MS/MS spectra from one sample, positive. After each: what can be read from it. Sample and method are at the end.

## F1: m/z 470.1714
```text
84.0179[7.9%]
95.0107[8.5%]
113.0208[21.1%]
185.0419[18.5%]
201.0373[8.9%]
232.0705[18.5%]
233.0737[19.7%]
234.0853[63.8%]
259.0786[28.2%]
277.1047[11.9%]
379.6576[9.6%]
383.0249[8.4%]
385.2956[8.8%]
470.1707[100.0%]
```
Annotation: Tentative formulas, best first: C22H29N3NaO5S+ (72% of fragment height). RT = 2.5 min

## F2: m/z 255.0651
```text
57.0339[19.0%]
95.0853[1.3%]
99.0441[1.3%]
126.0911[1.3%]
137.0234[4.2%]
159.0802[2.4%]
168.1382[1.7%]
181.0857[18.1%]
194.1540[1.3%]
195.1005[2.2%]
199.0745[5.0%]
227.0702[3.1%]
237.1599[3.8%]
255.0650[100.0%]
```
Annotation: Ion C15H11O4+, likely [M+H]+ of C15H10O4; structure open. RT = 2.8 min.
Fragment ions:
57.0339: C3H5O+
137.0234: C7H5O3+
199.0745: C13H11O2+
227.0702: C14H11O3+
255.0650: precursor
Ranked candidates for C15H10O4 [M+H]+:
Daidzein, O=c1c(-c2ccc(O)cc2)coc2cc(O)ccc12: 0.26
Hispidol, O=C1C(=Cc2ccc(O)cc2)Oc2cc(O)ccc21: 0.06
not listed: 0.68

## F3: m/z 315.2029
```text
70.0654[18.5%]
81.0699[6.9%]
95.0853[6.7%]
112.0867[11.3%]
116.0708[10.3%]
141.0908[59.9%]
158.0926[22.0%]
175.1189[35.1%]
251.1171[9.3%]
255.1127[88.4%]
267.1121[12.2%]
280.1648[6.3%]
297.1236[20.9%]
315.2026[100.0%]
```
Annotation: Ion C14H27N4O4+, likely [M+H]+ of C14H26N4O4; structure open. Class: Carboxylic acids and derivatives. RT = 2.3 min.
Fragment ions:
70.0654: C4H8N+
81.0699: C6H9+
95.0853: C7H11+
112.0867: C5H10N3+
116.0708: C5H10NO2+
141.0908: C8H13O2+
158.0926: C6H12N3O2+
175.1189: C6H15N4O2+
280.1648: C14H22N3O3+
315.2026: precursor

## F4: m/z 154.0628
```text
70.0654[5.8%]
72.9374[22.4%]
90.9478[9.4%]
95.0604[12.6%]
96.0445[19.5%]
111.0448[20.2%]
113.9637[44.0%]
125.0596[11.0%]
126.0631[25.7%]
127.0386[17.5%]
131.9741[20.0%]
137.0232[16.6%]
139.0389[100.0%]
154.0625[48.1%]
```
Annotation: The ion is C9H9NNa+. Another ion of the same compound would help confirm this. RT = 1.9 min

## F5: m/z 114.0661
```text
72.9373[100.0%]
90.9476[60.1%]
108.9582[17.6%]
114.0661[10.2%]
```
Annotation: Ion formula probably C4H8N3O+. The call may need more than this one scan. Much of the strong signal is not assigned to this ion. RT = 1.4 min

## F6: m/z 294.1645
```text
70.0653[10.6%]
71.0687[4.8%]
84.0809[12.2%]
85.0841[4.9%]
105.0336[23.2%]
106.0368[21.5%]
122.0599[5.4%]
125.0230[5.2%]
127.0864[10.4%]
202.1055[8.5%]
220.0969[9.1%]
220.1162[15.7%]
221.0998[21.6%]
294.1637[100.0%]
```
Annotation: Small ions: 127.0864 C6H11N2O+, 122.0599 C7H8NO+, 84.0809 C5H10N+, 70.0653 C4H8N+. Possible markers: 84.0809 (lysine or pipecolate immonium), 70.0653 (proline immonium). RT = 1.8 min

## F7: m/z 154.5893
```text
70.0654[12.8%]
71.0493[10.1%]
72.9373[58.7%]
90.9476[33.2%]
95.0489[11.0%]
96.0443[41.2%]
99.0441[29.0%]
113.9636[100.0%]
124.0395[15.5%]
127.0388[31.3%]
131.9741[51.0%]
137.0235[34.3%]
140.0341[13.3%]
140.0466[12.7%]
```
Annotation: No annotation. RT = 1.6 min

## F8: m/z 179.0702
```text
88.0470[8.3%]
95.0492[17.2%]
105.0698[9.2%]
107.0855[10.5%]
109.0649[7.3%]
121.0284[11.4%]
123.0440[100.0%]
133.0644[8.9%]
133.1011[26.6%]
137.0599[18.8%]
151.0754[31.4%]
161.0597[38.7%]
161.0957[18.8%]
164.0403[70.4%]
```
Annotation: Precursor loses H2O to 161.0597, CO to 151.0754, C2H2O to 137.0599. Small ions: 151.0754 C9H11O2+, 137.0599 C8H9O2+, 133.0644 C9H9O+, 123.0440 C7H7O2+, 109.0649 C7H9O+, 107.0855 C8H11+, 105.0698 C8H9+, 95.0492 C6H7O+. RT = 2.3 min

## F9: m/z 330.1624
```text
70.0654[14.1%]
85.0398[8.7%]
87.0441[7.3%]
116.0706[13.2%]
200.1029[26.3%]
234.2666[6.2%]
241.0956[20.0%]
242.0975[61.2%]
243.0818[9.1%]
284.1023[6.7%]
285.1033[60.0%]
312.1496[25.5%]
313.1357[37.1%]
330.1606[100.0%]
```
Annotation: Ion formula probably C15H22N4NaO3+. The selected precursor is its M+1 isotope peak. RT = 2.0 min

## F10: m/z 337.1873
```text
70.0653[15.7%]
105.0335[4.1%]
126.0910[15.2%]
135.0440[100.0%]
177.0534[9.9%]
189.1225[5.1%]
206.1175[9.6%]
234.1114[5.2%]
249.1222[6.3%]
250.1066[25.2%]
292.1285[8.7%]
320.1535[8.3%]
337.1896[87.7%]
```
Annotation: Tentatively Sinapoylagmatine, COc1cc(C=CC(=O)NCCCCN=C(N)N)cc(OC)c1O or a related isomer (C16H24N4O4, [M+H]+). A better scan would help confirm this. RT = 2.5 min.
Fragment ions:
70.0653: C4H8N+
105.0335: C7H5O+
126.0910: C7H12NO+
135.0440: C8H7O2+
189.1225: C8H17N2O3+
206.1175: C12H16NO2+
250.1066: C13H16NO4+
292.1285: C14H18N3O4+
337.1896: precursor
Ranked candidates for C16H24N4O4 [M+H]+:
Sinapoylagmatine, COc1cc(C=CC(=O)NCCCCN=C(N)N)cc(OC)c1O: 0.47
not listed: 0.53

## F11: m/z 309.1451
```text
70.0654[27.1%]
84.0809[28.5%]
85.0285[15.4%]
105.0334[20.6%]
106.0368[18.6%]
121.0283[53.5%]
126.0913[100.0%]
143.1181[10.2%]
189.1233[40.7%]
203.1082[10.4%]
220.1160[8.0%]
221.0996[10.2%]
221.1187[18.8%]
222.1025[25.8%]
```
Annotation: Small ions: 143.1181 C7H15N2O+, 126.0913 C7H12NO+, 85.0285 C4H5O2+, 84.0809 C5H10N+, 70.0654 C4H8N+. Possible markers: 84.0809 (lysine or pipecolate immonium), 70.0654 (proline immonium). Tentative formulas, best first: C15H21N2O5+ (63% of fragment height). RT = 2.2 min

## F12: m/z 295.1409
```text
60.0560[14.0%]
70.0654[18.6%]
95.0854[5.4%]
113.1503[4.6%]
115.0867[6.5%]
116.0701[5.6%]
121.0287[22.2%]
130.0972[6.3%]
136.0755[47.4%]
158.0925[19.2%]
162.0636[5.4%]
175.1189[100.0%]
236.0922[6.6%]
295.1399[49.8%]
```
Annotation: Small ions: 158.0925 C6H12N3O2+, 136.0755 C8H10NO+, 130.0972 C5H12N3O+, 116.0701 C5H10NO2+, 115.0867 C5H11N2O+, 95.0854 C7H11+, 70.0654 C4H8N+. Possible markers: 136.0755 (tyrosine immonium), 70.0654 (proline immonium). Tentative formulas, best first: C13H19N4O4+ (96% of fragment height). RT = 2.1 min

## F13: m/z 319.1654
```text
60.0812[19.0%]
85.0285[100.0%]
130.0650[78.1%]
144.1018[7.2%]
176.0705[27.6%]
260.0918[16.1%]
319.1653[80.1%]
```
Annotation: Tentatively C[N+](C)(C)CC(CC(=O)[O-])OC(=O)Cc1c[nH]c2ccccc12 (C17H22N2O4, [M+H]+). Class: Indoles and derivatives. RT = 2.7 min.
Fragment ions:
60.0812: C3H10N+
85.0285: C4H5O2+
130.0650: C9H8N+
144.1018: C7H14NO2+
176.0705: C10H10NO2+
260.0918: C14H14NO4+
319.1653: precursor
Ranked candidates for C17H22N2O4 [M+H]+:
C[N+](C)(C)CC(CC(=O)[O-])OC(=O)Cc1c[nH]c2ccccc12: 0.61
not listed: 0.39

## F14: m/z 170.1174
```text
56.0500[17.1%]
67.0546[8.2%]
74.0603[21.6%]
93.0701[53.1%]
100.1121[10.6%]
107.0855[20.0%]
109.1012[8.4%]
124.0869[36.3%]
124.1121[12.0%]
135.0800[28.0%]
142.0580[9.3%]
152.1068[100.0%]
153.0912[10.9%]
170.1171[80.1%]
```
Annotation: Ion C9H16NO2+, likely [M+H]+ of C9H15NO2; structure open. RT = 1.2 min.
Fragment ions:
56.0500: C3H6N+
67.0546: C5H7+
74.0603: C3H8NO+
93.0701: C7H9+
100.1121: C6H14N+
107.0855: C8H11+
109.1012: C8H13+
124.1121: C8H14N+
135.0800: C9H11O+
152.1068: C9H14NO+
153.0912: C9H13O2+
170.1171: precursor

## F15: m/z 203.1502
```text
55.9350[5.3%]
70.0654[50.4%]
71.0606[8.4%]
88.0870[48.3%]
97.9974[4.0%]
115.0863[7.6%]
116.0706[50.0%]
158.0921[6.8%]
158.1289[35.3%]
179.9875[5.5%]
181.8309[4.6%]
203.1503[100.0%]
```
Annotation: Tentatively Symmetric dimethylarginine, CN=C(NC)NCCCC(N)C(=O)O (C8H18N4O2, [M+H]+). Class: Carboxylic acids and derivatives. RT = 1.7 min.
Fragment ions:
70.0654: C4H8N+
71.0606: C3H7N2+
88.0870: C3H10N3+
115.0863: C5H11N2O+
116.0706: C5H10NO2+
158.0921: C6H12N3O2+
158.1289: C7H16N3O+
203.1503: precursor
Ranked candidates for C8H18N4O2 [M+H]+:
Symmetric dimethylarginine, CN=C(NC)NCCCC(N)C(=O)O: 0.52
N,N-dimethylarginine, [H]N=C(NCCCC(N)C(=O)O)N(C)C: 0.12
not listed: 0.36

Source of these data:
Source given for the study: environmental samples
Instrument: Q Exactive
Preparation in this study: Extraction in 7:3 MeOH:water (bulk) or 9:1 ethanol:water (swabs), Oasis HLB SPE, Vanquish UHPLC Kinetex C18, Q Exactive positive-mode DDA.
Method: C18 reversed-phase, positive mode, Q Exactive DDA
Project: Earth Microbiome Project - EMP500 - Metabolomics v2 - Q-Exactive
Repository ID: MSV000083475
